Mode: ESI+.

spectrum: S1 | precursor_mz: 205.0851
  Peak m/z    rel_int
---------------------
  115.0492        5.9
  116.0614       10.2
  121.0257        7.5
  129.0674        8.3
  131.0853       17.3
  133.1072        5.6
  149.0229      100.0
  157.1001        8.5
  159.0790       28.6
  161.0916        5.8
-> Best ion formula, uncertain: C12H13O3+. Possibly formed in the source. Retention 1.1 min.
Annotated peaks: 116.0614 C9H8+•; 131.0853 C10H11+; 149.0229 C8H5O3+

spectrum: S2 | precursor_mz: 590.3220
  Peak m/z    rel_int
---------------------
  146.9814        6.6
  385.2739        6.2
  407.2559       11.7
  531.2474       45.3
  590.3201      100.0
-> Tentatively the lipid LPC 22:6 (C30H50NO7P, [M+Na]+). Retention 1.1 min.
Annotated peaks: 146.9814 C2H5NaO4P+; 385.2739 C25H37O3+; 531.2474 C27H41NaO7P+; 590.3201 precursor

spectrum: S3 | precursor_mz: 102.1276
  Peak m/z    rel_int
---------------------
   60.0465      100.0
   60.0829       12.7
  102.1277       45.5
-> Best ion formula, uncertain: C6H16N+. Retention 1.0 min.

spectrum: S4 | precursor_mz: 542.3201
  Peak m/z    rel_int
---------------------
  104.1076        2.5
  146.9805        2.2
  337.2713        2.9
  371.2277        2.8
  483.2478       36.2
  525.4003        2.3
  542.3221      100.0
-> Likely formula C26H50NO7P ([M+Na]+, ion C26H50NNaO7P+). Retention 1.4 min.
Annotated peaks: 104.1076 C5H14NO+; 146.9805 C2H5NaO4P+; 483.2478 C23H41NaO7P+; 542.3221 precursor

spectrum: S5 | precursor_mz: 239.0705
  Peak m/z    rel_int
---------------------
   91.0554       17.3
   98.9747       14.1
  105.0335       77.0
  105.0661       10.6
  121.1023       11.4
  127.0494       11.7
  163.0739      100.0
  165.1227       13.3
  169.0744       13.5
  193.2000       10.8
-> Best ion formula, uncertain: C15H11O3+. The call may need more than this one scan. Retention 1.0 min.

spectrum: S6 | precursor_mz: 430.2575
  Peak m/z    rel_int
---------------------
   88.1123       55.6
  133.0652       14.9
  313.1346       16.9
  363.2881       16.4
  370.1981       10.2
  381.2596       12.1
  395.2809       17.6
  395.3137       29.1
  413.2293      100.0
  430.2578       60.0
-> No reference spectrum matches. No formula scored well. Mass differences fit NH3 to 413.2293. Low-mass fragments fit 88.1123 C5H14N+. Retention 1.1 min.

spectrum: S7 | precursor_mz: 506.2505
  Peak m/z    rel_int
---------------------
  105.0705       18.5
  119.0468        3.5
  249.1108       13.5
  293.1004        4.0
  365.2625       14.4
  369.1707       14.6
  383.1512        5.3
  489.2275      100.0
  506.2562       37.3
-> Best ion formula, uncertain: C30H36NO6+. Retention 1.4 min.
Annotated peaks: 105.0705 C8H9+; 249.1108 C14H17O4+; 369.1707 C22H25O5+; 489.2275 C30H33O6+; 506.2562 precursor

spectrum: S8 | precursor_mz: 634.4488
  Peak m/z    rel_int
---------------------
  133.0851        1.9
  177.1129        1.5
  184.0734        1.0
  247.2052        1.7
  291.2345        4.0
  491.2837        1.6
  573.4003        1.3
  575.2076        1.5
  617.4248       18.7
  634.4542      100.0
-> [M+NH4]+ of C33H60O10; best candidate, uncertain: Nonoxynol-9, CCCCCCCCCc1ccc(OCCOCCOCCOCCOCCOCCOCCOCCOCCO)cc1. Retention 1.4 min.
Annotated peaks: 133.0851 C6H13O3+; 177.1129 C8H17O4+; 247.2052 C17H27O+; 491.2837 C24H43O10+; 573.4003 C31H57O9+; 617.4248 C33H61O10+; 634.4542 precursor
Structure candidates for C33H60O10 [M+NH4]+, most likely first: Nonoxynol-9, CCCCCCCCCc1ccc(OCCOCCOCCOCCOCCOCCOCCOCCOCCO)cc1 51%; CCC(C)CCC(CC)c1ccc(OCCOCCOCCOCCOCCOCCOCCOCCOCCO)cc1 7%; CCC(C)CC(C)(CC)c1ccc(OCCOCCOCCOCCOCCOCCOCCOCCOCCO)cc1 6%; CCCCCCC(C)(C)c1ccc(OCCOCCOCCOCCOCCOCCOCCOCCOCCO)cc1 4%; other 32%

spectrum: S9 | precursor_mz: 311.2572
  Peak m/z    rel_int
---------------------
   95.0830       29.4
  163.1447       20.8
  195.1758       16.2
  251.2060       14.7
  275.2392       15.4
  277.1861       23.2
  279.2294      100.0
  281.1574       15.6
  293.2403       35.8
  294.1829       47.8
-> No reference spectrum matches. No formula scored well. Retention 1.6 min.

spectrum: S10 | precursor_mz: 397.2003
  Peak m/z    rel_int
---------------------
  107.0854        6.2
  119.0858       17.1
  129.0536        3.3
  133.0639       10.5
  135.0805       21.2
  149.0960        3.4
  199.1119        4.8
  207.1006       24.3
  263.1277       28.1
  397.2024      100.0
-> Best ion formula, uncertain: C24H29O5+. Retention 1.1 min.
Annotated peaks: 107.0854 C8H11+; 119.0858 C9H11+; 129.0536 C6H9O3+; 133.0639 C9H9O+; 135.0805 C9H11O+; 149.0960 C10H13O+; 199.1119 C14H15O+; 207.1006 C12H15O3+; 263.1277 C15H19O4+; 397.2024 precursor
Structure candidates for C24H30O6 [M+H-H2O]+, most likely first: Dimethyldibenzylidene sorbitol, Cc1ccc(C2OC3COC(c4ccc(C)c(C)c4)OC3C(C(O)CO)O2)cc1C 10%; Cc1cc(C)cc(C2OC3COC(c4cc(C)cc(C)c4)OC3C(C(O)CO)O2)c1 3%; other 87%

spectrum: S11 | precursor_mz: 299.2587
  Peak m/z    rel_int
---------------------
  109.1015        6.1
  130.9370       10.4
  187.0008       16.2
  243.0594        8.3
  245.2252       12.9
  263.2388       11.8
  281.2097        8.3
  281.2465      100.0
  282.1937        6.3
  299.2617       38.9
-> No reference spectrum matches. Formula candidates: C18H35O3+ (score 0.91, explains 31%). If C18H35O3+: assigned ions: 281.2465 C18H33O2+, 245.2252 C18H29+, 109.1015 C8H13+. Retention 1.1 min.

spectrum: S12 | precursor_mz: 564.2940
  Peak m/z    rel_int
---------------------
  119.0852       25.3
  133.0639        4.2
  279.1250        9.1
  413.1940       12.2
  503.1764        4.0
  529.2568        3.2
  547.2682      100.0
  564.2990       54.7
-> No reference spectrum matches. Formula candidates: C33H42NO7+ (score 0.57, explains 83%); C31H43NNaO7+ (score 0.19, explains 91%). If C33H42NO7+: fragments: 547.2682 C33H39O7+, 413.1940 C24H29O6+, 133.0639 C9H9O+, 119.0852 C9H11+. Mass differences fit NH3 to 547.2682. Retention 1.5 min.

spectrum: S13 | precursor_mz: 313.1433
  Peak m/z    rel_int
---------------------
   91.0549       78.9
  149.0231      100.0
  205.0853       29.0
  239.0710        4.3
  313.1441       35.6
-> Likely Benzyl butyl phthalate, CCCCOC(=O)c1ccccc1C(=O)OCc1ccccc1 or a close isomer (C19H20O4, [M+H]+). Likely class: Benzene and substituted derivatives. Retention 1.1 min.
Annotated peaks: 91.0549 C7H7+; 149.0231 C8H5O3+; 205.0853 C12H13O3+; 239.0710 C15H11O3+; 313.1441 precursor
Structure candidates for C19H20O4 [M+H]+, most likely first: Benzyl butyl phthalate, CCCCOC(=O)c1ccccc1C(=O)OCc1ccccc1 45%; other 55%

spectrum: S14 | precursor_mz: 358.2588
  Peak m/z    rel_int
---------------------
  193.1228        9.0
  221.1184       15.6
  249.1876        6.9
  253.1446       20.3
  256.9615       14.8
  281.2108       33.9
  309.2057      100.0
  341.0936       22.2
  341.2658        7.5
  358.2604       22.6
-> Best ion formula, uncertain: C19H36NO5+. Retention 1.4 min.
Annotated peaks: 193.1228 C12H17O2+; 281.2108 C17H29O3+; 309.2057 C18H29O4+; 358.2604 precursor

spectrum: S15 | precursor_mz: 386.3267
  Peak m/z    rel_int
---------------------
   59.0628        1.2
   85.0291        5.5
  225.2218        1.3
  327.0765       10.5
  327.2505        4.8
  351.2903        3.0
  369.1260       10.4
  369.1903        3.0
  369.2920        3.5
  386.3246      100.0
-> Ion formula C22H44NO4+; adduct and structure open. Retention 1.3 min.

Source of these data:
Organism or sample type: Mus musculus
Study design: Tibialis anterior muscle from wild type mice and mdx/mTR mice, a model of muscular dystrophy, was profiled by metabolomics and shotgun lipidomics. The two genotype groups (6 mice each) are compared.
Method: positive mode
Material: tibialis anterior skeletal muscle
Genotype: wild type
Data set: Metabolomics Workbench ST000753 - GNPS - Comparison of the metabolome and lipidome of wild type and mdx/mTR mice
Keywords: Metabolomics Workbench, ST000753, MS analysis
